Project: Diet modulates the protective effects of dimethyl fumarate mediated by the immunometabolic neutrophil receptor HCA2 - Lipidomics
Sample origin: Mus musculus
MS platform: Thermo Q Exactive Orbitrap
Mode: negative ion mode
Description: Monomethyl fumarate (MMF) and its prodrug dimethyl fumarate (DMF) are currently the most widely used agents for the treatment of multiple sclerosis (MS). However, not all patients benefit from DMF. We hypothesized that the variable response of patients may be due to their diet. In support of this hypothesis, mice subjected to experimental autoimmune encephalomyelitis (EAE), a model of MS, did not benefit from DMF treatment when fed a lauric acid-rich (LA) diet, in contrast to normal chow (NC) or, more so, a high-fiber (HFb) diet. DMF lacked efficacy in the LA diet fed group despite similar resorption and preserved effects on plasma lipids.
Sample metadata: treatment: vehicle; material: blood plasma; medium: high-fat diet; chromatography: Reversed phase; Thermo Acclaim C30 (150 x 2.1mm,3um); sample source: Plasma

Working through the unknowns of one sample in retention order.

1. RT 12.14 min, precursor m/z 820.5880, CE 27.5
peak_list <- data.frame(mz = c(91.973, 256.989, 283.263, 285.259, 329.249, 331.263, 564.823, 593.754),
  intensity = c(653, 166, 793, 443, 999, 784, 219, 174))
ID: Tentative composition C47H83NO8P-. This ion alone may not settle the call.

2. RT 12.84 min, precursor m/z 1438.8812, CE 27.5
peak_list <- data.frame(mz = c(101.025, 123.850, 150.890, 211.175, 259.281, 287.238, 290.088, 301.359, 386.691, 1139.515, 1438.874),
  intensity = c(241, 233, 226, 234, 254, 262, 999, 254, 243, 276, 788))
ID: Peaks explained: 290.088 C11H16NO8-, 287.238 C20H31O-, 101.025 C4H5O3-. Tentative composition C71H128N3O26-.

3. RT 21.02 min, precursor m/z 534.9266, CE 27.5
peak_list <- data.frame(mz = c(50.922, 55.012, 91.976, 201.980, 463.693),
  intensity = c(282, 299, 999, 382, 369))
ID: Reads as inorganic or metal-containing ion.
